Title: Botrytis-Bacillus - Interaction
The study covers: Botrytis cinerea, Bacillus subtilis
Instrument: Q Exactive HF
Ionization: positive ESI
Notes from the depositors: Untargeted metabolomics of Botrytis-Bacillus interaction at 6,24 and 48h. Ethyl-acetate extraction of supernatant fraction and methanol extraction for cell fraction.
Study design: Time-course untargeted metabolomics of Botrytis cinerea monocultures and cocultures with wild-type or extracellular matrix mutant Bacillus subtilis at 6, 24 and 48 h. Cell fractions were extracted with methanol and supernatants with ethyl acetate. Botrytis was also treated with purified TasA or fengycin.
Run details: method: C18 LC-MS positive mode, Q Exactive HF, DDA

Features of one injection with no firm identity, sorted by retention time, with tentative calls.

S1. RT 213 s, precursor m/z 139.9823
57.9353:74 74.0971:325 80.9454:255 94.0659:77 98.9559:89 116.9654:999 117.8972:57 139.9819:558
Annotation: Likely inorganic or metal-containing ion.

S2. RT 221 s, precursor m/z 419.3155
57.0706:567[C4H9+] 71.0861:999[C5H11+] 85.1017:557[C6H13+] 103.9573:44 128.9681:44 140.8547:43 149.0234:917[C8H5O3+] 219.0420:190
Annotation: Ion C26H43O4+, likely [M+H]+ of C26H42O4; structure open. Class: Benzene and substituted derivatives.
Ranked candidates for C26H42O4 [M+H]+: Diisononyl phthalate, CC(C)CCCCCCOC(=O)c1ccccc1C(=O)OCCCCCCC(C)C, p=30% | Bis(3,5,5-trimethylhexyl) phthalate, CC(CCOC(=O)c1ccccc1C(=O)OCCC(C)CC(C)(C)C)CC(C)(C)C, p=5% | bis(2,4-dimethylheptyl) benzene-1,2-dicarboxylate, CCCC(C)CC(C)COC(=O)c1ccccc1C(=O)OCC(C)CC(C)CCC, p=3% | not listed, p=62%

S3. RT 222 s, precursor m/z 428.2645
57.0706:93[C4H9+] 74.0970:999[C4H12N+] 182.1171:92[C10H16NO2+] 219.0086:265 219.0348:106 242.7541:57 378.8593:58
Annotation: Ion formula probably C22H38NO7+.

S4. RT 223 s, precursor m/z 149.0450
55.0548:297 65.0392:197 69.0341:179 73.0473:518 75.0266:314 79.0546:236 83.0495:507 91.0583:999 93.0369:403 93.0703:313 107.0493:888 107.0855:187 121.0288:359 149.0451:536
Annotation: Ion formula probably C5H9O5+. Some main peaks are unassigned, so the spectrum may be mixed.

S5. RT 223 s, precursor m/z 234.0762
73.0290:70[C3H5O2+ (loss of C9H7NO2)] 88.0220:43 105.0334:125[C7H5O+ (loss of C5H7NO3)] 146.0595:46[C9H8NO+ (loss of C3H4O3)] 170.0597:59[C11H8NO+ (loss of CH2O2 + H2O)] 176.0704:114[C10H10NO2+ (loss of C2H2O2)] 188.0706:100[C11H10NO2+ (loss of CH2O2)] 198.0558:47[C12H8NO2+ (loss of 2 H2O)] 204.0651:172[C11H10NO3+ (loss of CH2O)] 216.0421:58 216.0656:867[C12H10NO3+ (loss of H2O)] 218.9632:149 218.9888:75 234.0762:999[precursor]
Annotation: Ion C12H12NO4+, likely [M+H]+ of C12H11NO4; structure open.

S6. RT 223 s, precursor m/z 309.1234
154.0647:74[C11H8N+ (loss of C7H9NO3)] 160.0760:78[C10H10NO+ (loss of C8H7NO2)] 202.0852:63 204.0808:174[C15H10N+ (loss of C3H7NO3)] 206.0832:114[C14H10N2+•] 207.0921:85[C14H11N2+ (loss of C4H6O3)] 214.0864:74[C13H12NO2+ (loss of C5H5NO)] 221.1073:800[C15H13N2+ (loss of C3H4O3)] 249.1023:392[C16H13N2O+ (loss of C2H4O2)] 263.0813:999[C16H11N2O2+ (loss of C2H6O)] 266.1045:93 281.0908:339 281.1276:560 309.1247:86[precursor]
Annotation: Ion C18H17N2O3+, likely [M+H]+ of C18H16N2O3; structure open.

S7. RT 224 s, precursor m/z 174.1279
69.8806:23 88.0217:34 118.0653:111[C8H8N+ (loss of C4H8)] 132.0809:266[C9H10N+ (loss of C3H6)] 144.0807:31[C10H10N+ (loss of C2H6)] 146.0959:32[C10H12N+ (loss of C2H4)] 158.0966:39[C11H12N+ (loss of CH4)] 159.1037:44[C11H13N+•] 167.0558:33 169.0348:37 174.1277:999[precursor]
Annotation: Tentatively 2,2,4-Trimethyl-1,2-dihydroquinoline, CC1=CC(C)(C)Nc2ccccc21 (C12H15N, [M+H]+). Class: Quinolines and derivatives.
Ranked candidates for C12H15N [M+H]+: 2,2,4-Trimethyl-1,2-dihydroquinoline, CC1=CC(C)(C)Nc2ccccc21, p=65% | not listed, p=35%

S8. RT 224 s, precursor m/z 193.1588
67.0551:54[C5H7+ (loss of C8H14O)] 95.0852:87[C7H11+ (loss of C6H10O)] 109.1014:144[C8H13+ (loss of C5H8O)] 133.1008:78[C10H13+ (loss of C3H8O)] 135.1169:148[C10H15+ (loss of C3H6O)] 137.0961:618[C9H13O+ (loss of C4H8)] 148.9113:53 175.1473:142 193.1584:999[precursor]
Annotation: Ion C13H21O+, likely [M+H]+ of C13H20O; structure open.
Ranked candidates for C13H20O [M+H]+: Ionone, CC(=O)C=CC1C(C)=CCCC1(C)C, p=42% | 3,5,5-trimethyl-6-(2-methylprop-1-enyl)cyclohex-3-en-1-one, CC(C)=CC1C(=O)CC(C)=CC1(C)C, p=4% | not listed, p=54%
